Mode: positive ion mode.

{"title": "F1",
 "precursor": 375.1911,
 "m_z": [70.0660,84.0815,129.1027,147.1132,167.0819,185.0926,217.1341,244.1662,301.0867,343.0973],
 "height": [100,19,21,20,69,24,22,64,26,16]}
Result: Low-mass fragments fit 167.0819 C8H11N2O2+, 147.1132 C6H15N2O2+, 129.1027 C6H13N2O+, 84.0815 C5H10N+. Formula: undetermined. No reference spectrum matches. RT = 431 s

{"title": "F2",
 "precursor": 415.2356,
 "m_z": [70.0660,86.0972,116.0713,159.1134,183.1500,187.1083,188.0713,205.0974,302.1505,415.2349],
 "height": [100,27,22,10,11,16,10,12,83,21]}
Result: [M+H]+ of C22H30N4O4; a weak lead is CCC(C)C(N)C(=O)N1CCCC1C(=O)NC(Cc1c[nH]c2ccccc12)C(=O)O or something close to it. Class: Carboxylic acids and derivatives. RT = 441 s.
Assigned peaks: 70.0660 C4H8N+; 86.0972 C5H12N+; 116.0713 C5H10NO2+; 159.1134 C7H15N2O2+; 183.1500 C10H19N2O+; 187.1083 C8H15N2O3+; 188.0713 C11H10NO2+; 205.0974 C11H13N2O2+; 302.1505 C16H20N3O3+; 415.2349 C22H31N4O4+ (precursor)
Candidates for C22H30N4O4 [M+H]+, with the chance of each: CC(C)CC(N)C(=O)N1CCCC1C(=O)NC(Cc1c[nH]c2ccccc12)C(=O)O, p=0.17; CCC(C)C(N)C(=O)N1CCCC1C(=O)NC(Cc1c[nH]c2ccccc12)C(=O)O, p=0.06; something else, p=0.77

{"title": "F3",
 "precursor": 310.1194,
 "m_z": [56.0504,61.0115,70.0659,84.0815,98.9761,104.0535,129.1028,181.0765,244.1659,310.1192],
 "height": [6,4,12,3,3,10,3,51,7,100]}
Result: Best ion formula, uncertain: C17H16N3O3+. RT = 433 s.
Assigned peaks: 56.0504 C3H6N+; 70.0659 C4H8N+; 84.0815 C5H10N+; 181.0765 C12H9N2+; 310.1192 C17H16N3O3+ (precursor)

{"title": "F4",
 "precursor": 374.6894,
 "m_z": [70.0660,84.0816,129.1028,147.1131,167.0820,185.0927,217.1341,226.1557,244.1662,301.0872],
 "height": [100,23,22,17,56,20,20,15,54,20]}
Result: Low-mass fragments fit 167.0820 C8H11N2O2+, 147.1131 C6H15N2O2+, 129.1028 C6H13N2O+, 84.0816 C5H10N+. Formula: undetermined. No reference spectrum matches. RT = 428 s

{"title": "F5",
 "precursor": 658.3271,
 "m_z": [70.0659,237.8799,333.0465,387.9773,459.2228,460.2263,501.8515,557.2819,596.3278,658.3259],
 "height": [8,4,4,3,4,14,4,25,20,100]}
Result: Best ion formula, uncertain: C30H46N6NaO9+. What was isolated is the M+1 isotope of that ion. RT = 429 s

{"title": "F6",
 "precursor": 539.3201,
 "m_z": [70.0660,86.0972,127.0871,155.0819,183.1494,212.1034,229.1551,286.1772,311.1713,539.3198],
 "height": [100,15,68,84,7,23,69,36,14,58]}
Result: Low-mass fragments fit 155.0819 C7H11N2O2+, 127.0871 C6H11N2O+, 86.0972 C5H12N+. Formula: undetermined. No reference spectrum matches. RT = 432 s

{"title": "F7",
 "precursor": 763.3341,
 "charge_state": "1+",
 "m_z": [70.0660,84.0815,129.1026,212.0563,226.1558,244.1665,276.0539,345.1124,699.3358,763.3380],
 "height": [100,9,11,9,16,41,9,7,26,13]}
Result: Ion C35H51N6O11S+, likely [M+H]+ of C35H50N6O11S; structure open. RT = 430 s.
Assigned peaks: 70.0660 C4H8N+; 84.0815 C5H10N+; 129.1026 C6H13N2O+; 212.0563 C9H10NO5+; 226.1558 C11H20N3O2+; 244.1665 C11H22N3O3+; 345.1124 C14H21N2O6S+; 699.3358 C34H47N6O10+; 763.3380 C35H51N6O11S+ (precursor)

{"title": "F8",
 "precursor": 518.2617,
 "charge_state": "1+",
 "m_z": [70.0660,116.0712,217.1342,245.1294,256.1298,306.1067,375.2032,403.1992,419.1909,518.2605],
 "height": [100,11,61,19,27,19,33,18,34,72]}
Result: Low-mass fragments fit 116.0712 C5H10NO2+. Formula: undetermined. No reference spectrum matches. RT = 442 s

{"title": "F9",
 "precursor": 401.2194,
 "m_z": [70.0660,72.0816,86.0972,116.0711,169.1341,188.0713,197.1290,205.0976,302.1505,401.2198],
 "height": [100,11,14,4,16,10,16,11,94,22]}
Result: Likely CC(C)C(N)C(=O)N1CCCC1C(=O)NC(Cc1c[nH]c2ccccc12)C(=O)O or a close isomer (C21H28N4O4, [M+H]+). Class: Carboxylic acids and derivatives. RT = 450 s.
Assigned peaks: 70.0660 C4H8N+; 72.0816 C4H10N+; 86.0972 C5H12N+; 116.0711 C5H10NO2+; 169.1341 C9H17N2O+; 188.0713 C11H10NO2+; 197.1290 C10H17N2O2+; 205.0976 C11H13N2O2+; 302.1505 C16H20N3O3+; 401.2198 C21H29N4O4+ (precursor)
Candidates for C21H28N4O4 [M+H]+, with the chance of each: CC(C)C(N)C(=O)N1CCCC1C(=O)NC(Cc1c[nH]c2ccccc12)C(=O)O, p=0.71; something else, p=0.29

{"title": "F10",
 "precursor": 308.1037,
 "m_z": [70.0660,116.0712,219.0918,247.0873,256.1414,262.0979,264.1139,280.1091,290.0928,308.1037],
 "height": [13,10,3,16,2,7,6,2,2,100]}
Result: Ion C17H14N3O3+, likely [M+H]+ of C17H13N3O3; structure open. RT = 429 s.
Assigned peaks: 219.0918 C15H11N2+; 247.0873 C16H11N2O+; 262.0979 C16H12N3O+; 264.1139 C16H14N3O+; 280.1091 C16H14N3O2+; 290.0928 C17H12N3O2+; 308.1037 C17H14N3O3+ (precursor)

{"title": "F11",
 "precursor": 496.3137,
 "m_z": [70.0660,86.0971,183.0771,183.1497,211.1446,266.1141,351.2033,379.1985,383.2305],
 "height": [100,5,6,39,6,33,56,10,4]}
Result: Ion C24H42N5O6+, likely [M+H]+ of C24H41N5O6; structure open. RT = 447 s.
Assigned peaks: 70.0660 C4H8N+; 86.0971 C5H12N+; 183.0771 C8H11N2O3+; 183.1497 C10H19N2O+; 211.1446 C11H19N2O2+; 266.1141 C12H16N3O4+; 351.2033 C17H27N4O4+; 379.1985 C18H27N4O5+; 383.2305 C18H31N4O5+

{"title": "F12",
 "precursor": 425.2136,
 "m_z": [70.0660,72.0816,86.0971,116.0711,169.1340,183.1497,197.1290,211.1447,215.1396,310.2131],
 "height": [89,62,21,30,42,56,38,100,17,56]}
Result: Low-mass fragments fit 169.1340 C9H17N2O+, 116.0711 C5H10NO2+, 86.0971 C5H12N+. Formula: undetermined. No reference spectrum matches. RT = 444 s

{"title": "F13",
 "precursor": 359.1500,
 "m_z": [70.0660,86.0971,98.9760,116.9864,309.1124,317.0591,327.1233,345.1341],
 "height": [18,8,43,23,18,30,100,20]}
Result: Neutral losses: CH4O to 327.1233. Low-mass fragments fit 86.0971 C5H12N+. Formula: undetermined. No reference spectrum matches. RT = 440 s

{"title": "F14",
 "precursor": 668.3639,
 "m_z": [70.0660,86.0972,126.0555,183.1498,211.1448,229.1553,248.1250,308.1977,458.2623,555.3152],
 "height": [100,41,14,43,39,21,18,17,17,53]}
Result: Ion C30H50N7O10+, likely [M+H]+ of C30H49N7O10; structure open. RT = 445 s.
Assigned peaks: 70.0660 C4H8N+; 86.0972 C5H12N+; 126.0555 C6H8NO2+; 183.1498 C10H19N2O+; 211.1448 C11H19N2O2+; 229.1553 C11H21N2O3+; 248.1250 C9H18N3O5+; 308.1977 C16H26N3O3+; 458.2623 C20H36N5O7+; 555.3152 C25H43N6O8+

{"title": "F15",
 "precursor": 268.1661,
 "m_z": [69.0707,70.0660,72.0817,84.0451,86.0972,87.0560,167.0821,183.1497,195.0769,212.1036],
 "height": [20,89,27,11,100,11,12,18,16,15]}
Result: Best ion formula, uncertain: C13H22N3O3+. RT = 448 s.
Assigned peaks: 69.0707 C5H9+; 70.0660 C4H8N+; 72.0817 C4H10N+; 84.0451 C4H6NO+; 86.0972 C5H12N+; 87.0560 C3H7N2O+; 167.0821 C8H11N2O2+; 183.1497 C10H19N2O+; 195.0769 C9H11N2O3+; 212.1036 C9H14N3O3+

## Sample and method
Organism: Bacillus amyloliquefaciens
MS platform: Q Exactive
Study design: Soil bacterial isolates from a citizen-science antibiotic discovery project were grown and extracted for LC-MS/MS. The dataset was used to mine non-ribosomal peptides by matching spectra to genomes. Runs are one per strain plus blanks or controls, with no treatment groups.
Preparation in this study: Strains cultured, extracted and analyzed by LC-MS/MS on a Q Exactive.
Sample metadata: strain: GZYCT-4
Data set: Tiny Earth JGI strains Batch 1
